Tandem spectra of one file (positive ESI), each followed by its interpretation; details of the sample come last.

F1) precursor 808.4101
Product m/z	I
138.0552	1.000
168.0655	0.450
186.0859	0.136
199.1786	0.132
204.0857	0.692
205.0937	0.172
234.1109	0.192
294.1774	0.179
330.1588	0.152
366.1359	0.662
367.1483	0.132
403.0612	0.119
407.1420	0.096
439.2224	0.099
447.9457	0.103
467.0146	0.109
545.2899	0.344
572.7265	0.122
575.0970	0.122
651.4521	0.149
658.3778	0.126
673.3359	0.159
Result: Tentative composition C41H62NO15+. RT = 180 s.
Peaks:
138.0552 C7H8NO2+
168.0655 C8H10NO3+
204.0857 C8H14NO5+
234.1109 C13H16NO3+
367.1483 C29H19+
407.1420 C31H19O+
658.3778 C33H56NO12+ (C8H6O3 lost)
673.3359 C40H49O9+ (CH13NO6 lost)

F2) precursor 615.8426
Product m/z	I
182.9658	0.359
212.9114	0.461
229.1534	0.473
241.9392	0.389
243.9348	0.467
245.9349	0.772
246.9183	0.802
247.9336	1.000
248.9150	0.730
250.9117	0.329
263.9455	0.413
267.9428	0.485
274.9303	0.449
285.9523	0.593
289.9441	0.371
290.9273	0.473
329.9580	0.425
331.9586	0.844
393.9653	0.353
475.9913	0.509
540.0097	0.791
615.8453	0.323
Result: Reads as inorganic or metal-containing ion. This scan alone may not settle the call. RT = 182 s

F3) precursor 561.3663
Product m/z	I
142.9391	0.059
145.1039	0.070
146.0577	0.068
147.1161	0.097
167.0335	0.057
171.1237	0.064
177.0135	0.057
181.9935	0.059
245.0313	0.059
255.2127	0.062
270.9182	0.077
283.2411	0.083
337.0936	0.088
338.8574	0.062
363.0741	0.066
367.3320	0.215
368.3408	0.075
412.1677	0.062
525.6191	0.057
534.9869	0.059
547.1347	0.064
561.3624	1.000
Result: Small ions: 147.1161 C11H15+. RT = 281 s

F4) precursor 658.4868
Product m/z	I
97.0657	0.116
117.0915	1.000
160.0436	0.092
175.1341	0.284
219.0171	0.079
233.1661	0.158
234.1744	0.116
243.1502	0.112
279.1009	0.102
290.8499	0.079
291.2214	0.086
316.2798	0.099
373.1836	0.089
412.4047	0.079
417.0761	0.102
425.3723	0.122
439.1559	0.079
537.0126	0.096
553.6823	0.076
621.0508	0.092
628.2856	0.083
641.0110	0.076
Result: Small ions: 117.0915 C6H13O2+, 97.0657 C6H9O+. RT = 307 s

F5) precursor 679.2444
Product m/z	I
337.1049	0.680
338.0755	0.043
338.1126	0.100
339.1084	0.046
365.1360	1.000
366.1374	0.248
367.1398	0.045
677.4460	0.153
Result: Unknown. RT = 317 s

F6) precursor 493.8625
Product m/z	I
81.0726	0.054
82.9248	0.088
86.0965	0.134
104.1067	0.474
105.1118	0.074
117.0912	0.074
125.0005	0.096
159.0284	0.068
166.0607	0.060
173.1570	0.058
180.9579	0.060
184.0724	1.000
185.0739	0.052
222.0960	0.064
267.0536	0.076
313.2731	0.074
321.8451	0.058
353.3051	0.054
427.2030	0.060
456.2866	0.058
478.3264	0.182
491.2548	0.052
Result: Small ions: 117.0912 C6H13O2+, 104.1067 C5H14NO+, 86.0965 C5H12N+. Often a marker: 104.1067 (choline); isomers are possible. RT = 384 s

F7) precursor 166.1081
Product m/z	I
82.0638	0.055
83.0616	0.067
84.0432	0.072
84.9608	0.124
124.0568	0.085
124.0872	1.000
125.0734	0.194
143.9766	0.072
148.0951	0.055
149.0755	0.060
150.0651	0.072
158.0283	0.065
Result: No confident match or formula. RT = 394 s

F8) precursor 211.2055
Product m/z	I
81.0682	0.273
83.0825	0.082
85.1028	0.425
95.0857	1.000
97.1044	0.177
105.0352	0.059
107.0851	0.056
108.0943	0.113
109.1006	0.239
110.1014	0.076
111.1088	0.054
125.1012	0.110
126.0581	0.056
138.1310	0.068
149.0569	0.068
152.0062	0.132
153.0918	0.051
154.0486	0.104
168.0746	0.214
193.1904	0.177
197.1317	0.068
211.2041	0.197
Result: Composition C14H27O+; not identified further. Some main peaks are unassigned, so the spectrum may be mixed. RT = 410 s

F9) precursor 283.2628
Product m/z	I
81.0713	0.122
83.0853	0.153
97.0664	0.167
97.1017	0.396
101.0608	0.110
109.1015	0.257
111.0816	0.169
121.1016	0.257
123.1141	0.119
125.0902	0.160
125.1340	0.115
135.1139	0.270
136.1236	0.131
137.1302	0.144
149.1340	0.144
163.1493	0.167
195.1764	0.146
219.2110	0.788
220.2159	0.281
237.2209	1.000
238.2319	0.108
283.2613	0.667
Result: A weak lead: FA 16:1 ethyl ester, C18H34O2, [M+H]+. This scan alone may not settle the call. RT = 411 s.
Peaks:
83.0853 C6H11+
97.1017 C7H13+ (C11H22O2 lost)
109.1015 C8H13+ (C10H22O2 lost)
121.1016 C9H13+ (C9H22O2 lost)
219.2110 C16H27+ (C2H8O2 lost)
237.2209 C16H29O+ (C2H6O lost)
283.2613 precursor

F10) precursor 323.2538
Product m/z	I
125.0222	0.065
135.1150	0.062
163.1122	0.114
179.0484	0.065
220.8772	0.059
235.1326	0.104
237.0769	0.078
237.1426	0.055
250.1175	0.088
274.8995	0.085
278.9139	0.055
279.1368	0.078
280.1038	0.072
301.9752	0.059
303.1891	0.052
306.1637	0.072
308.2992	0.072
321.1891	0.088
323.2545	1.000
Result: Tentative composition C18H36NaO3+. Another ion of the same compound would help confirm this. RT = 412 s

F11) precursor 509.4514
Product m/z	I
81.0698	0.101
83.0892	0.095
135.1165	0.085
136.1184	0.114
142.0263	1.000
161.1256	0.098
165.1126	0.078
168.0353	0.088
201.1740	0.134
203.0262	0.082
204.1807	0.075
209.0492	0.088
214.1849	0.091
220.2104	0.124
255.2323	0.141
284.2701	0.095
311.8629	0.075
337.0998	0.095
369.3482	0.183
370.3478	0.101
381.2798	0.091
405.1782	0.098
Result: Small ions: 135.1165 C10H15+, 81.0698 C6H9+. RT = 419 s

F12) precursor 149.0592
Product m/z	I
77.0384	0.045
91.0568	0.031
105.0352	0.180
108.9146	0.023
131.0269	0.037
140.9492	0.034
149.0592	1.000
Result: Composition C9H9O2+; not identified further. May be an in-source fragment. RT = 422 s

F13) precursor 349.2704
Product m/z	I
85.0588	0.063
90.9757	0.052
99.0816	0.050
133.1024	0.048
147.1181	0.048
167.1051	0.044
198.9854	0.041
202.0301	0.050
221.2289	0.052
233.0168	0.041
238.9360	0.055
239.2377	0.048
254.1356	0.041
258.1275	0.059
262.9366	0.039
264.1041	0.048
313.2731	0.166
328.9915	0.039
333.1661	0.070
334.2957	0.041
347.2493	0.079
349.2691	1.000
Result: Composition C20H38NaO3+; not identified further. Another ion of the same compound would help confirm this. RT = 423 s

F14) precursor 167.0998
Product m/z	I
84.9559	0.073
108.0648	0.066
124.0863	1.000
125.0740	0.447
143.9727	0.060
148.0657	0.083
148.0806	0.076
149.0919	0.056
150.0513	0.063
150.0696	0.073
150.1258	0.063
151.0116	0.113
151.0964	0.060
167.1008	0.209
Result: Unknown. RT = 466 s

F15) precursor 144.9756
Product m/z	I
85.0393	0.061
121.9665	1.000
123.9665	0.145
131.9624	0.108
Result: Reads as inorganic or metal-containing ion. This scan alone may not settle the call. RT = 488 s

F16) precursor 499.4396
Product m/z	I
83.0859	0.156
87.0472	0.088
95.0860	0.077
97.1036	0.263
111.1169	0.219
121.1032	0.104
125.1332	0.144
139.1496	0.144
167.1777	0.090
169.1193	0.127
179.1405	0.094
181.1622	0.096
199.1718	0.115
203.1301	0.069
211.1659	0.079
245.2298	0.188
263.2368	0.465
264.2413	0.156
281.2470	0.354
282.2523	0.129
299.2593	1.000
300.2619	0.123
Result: Small ions: 125.1332 C9H17+, 111.1169 C8H15+, 95.0860 C7H11+, 83.0859 C6H11+. RT = 492 s

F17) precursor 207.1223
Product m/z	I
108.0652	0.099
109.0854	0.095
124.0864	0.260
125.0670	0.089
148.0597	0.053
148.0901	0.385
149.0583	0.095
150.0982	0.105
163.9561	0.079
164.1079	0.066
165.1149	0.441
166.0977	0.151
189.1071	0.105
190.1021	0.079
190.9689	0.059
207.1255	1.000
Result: Small ions: 124.0864 C6H10N3+. RT = 509 s

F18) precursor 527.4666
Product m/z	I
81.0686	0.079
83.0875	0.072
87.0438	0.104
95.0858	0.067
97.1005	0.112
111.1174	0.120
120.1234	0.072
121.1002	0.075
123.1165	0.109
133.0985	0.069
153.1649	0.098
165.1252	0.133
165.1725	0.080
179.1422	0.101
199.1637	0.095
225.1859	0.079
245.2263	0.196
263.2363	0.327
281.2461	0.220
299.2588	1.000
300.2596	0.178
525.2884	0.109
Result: Tentative composition C32H63O5+. RT = 519 s.
Candidates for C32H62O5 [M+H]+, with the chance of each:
2-(2-tetradecanoyloxyethoxy)ethyl tetradecanoate, CCCCCCCCCCCCCC(=O)OCCOCCOC(=O)CCCCCCCCCCCCC, p=4%
none of these, p=96%
Peaks:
87.0438 C4H7O2+
95.0858 C7H11+
97.1005 C7H13+
111.1174 C8H15+
121.1002 C9H13+
123.1165 C9H15+
179.1422 C12H19O+
225.1859 C14H25O2+
245.2263 C18H29+
263.2363 C18H31O+
281.2461 C18H33O2+
299.2588 C18H35O3+

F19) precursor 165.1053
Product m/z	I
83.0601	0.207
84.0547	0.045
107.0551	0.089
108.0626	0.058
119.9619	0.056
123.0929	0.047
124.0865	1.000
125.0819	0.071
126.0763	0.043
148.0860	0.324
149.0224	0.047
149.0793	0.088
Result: Unassigned. RT = 529 s

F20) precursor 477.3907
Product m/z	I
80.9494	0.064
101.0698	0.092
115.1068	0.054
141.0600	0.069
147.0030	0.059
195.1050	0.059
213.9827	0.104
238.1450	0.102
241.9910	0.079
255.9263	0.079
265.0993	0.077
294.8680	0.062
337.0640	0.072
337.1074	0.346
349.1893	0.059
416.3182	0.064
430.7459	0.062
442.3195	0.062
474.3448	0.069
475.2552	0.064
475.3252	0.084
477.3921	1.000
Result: Tentative composition C28H54NaO4+. Another ion of the same compound would help confirm this. RT = 541 s

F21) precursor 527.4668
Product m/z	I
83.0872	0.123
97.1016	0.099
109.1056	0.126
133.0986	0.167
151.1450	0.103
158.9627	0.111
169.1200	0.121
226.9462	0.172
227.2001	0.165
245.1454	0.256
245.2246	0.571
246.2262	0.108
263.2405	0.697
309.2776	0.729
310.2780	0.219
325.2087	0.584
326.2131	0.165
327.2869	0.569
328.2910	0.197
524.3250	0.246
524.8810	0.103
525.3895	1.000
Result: Tentative composition C32H63O5+. Some main peaks are unassigned, so the spectrum may be mixed. RT = 545 s

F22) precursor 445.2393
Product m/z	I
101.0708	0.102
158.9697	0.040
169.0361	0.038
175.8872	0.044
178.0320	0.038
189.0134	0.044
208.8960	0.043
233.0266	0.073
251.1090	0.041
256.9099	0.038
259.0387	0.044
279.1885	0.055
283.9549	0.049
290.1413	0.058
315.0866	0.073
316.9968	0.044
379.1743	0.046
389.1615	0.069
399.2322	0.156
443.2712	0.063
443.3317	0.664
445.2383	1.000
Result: Losses from the precursor: CH2O2 to 399.2322. Small ions: 101.0708 C4H9N2O+. RT = 561 s

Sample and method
Organism or sample type: Homo sapiens
Acquired on: impact
Extract: ethanol-water (9:1)
Time: day 2
Clinical group: healthy
Method: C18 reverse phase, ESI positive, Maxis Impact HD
Material: feces
Data set: Malawi Legume Study
